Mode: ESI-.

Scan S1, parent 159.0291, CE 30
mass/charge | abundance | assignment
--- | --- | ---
51.023 | 4.9 | C4H3-
57.033 | 81.6 | C3H5O-
59.013 | 9.6 | C2H3O2-
63.999 | 5.7 | 
69.033 | 6.2 | C4H5O- (loss of C2H2O4)
71.013 | 11.4 | C3H3O2- (loss of C3H4O3)
83.013 | 25.0 | C4H3O2- (loss of C2H4O3)
85.010 | 6.6 | 
85.028 | 46.0 | C4H5O2- (loss of C2H2O3)
85.064 | 6.9 | 
87.007 | 43.5 | C3H3O3- (loss of C3H4O2)
97.029 | 9.0 | C5H5O2- (loss of CH2O3)
97.065 | 23.7 | 
99.008 | 12.0 | C4H3O3- (loss of C2H4O2)
99.924 | 7.5 | 
111.007 | 64.1 | C5H3O3- (loss of CH4O2)
115.075 | 100.0 | 
129.018 | 42.8 | C5H5O4- (loss of CH2O)
141.018 | 49.0 | C6H5O4- (loss of H2O)
What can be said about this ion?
Ion formula probably C6H7O5-. Estimated probability 0.89. RT = 1.8 min

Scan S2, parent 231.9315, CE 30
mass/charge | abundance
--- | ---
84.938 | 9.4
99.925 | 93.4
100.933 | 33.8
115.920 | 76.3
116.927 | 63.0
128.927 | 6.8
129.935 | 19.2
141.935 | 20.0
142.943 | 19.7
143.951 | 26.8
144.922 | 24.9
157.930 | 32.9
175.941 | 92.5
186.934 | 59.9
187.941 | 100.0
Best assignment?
Likely inorganic or metal-containing ion. Estimated probability 0.80. RT = 1.9 min

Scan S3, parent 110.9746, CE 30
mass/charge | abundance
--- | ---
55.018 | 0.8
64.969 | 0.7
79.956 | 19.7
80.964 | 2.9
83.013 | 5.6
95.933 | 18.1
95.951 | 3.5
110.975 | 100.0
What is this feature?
Likely inorganic or metal-containing ion. Estimated probability 0.80. The spectrum may be mixed. RT = 1.9 min

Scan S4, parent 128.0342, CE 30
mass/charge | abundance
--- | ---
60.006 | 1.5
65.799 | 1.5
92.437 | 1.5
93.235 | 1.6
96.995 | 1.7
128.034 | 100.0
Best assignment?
Ion formula probably C5H6NO3-. This scan alone may not settle the call. RT = 1.9 min

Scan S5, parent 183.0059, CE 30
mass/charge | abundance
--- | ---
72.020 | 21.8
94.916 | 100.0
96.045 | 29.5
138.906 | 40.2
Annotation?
Ion formula probably C5H8ClO5-. Another ion of the same compound would help confirm this. Much of the strong signal is not assigned to this ion. RT = 1.9 min

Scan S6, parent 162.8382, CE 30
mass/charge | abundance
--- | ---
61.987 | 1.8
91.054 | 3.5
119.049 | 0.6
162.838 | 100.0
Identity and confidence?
Likely inorganic or metal-containing ion. This scan alone may not settle the call. Estimated probability 0.78. RT = 1.9 min

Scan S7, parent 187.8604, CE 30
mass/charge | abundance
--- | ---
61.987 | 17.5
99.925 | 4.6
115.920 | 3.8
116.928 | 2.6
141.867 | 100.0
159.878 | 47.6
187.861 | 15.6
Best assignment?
Likely inorganic or metal-containing ion. Estimated probability 0.80. RT = 1.9 min

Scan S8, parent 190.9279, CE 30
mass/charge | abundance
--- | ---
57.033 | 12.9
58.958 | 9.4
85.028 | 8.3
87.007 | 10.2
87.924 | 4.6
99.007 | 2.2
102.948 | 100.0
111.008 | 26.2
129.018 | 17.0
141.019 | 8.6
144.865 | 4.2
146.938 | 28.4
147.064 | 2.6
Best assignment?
Likely inorganic or metal-containing ion. Estimated probability 0.80. The spectrum may be mixed. RT = 1.9 min

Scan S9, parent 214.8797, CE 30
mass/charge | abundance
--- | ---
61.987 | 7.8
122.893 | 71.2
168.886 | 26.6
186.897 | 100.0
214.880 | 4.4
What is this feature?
Likely inorganic or metal-containing ion. Estimated probability 0.80. RT = 1.9 min

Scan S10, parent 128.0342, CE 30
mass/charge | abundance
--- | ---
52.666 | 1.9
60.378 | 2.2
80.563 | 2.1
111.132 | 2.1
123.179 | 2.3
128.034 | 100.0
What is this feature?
Ion formula C5H6NO3-; adduct and structure open. This scan alone may not settle the call. RT = 1.9 min

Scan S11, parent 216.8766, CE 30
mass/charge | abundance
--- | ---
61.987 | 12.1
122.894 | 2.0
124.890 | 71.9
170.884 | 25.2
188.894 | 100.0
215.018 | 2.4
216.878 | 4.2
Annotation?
Likely inorganic or metal-containing ion. Estimated probability 0.80. RT = 1.9 min

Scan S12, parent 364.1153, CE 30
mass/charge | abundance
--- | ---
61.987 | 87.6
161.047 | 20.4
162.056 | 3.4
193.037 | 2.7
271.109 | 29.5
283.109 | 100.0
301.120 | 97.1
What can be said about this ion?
Ranked ion formulas (unconfirmed): C19H17F3NO3- 0.27. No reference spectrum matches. RT = 2.0 min

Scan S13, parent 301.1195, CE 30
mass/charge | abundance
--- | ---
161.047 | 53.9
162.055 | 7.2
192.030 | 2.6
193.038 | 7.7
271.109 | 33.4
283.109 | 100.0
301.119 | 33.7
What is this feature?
Ion formula probably C16H17N2O4-. RT = 2.0 min

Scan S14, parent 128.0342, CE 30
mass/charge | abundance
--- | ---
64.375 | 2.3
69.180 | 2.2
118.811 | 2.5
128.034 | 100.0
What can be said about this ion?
Ion formula C5H6NO3-; adduct and structure open. This scan alone may not settle the call. RT = 2.0 min

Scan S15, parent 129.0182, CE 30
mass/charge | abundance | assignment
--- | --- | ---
51.436 | 7.8 | 
55.018 | 100.0 | C3H3O- (loss of C2H2O3)
67.018 | 14.1 | C4H3O- (loss of CH2O3)
Which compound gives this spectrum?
Ion formula C5H5O4-; adduct and structure open. Estimated probability 0.99. RT = 2.0 min

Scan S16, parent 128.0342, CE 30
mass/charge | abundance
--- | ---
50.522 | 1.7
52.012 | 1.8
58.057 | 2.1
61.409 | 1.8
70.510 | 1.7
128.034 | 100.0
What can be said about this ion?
Ion formula probably C5H6NO3-. This scan alone may not settle the call. RT = 2.1 min

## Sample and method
Organism: Arabidopsis thaliana
Acquired on: Thermo Q Exactive HF hybrid Orbitrap
Sample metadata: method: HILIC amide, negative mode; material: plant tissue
Study: Arabidopsis Nit1 knockout metabolomics
Repository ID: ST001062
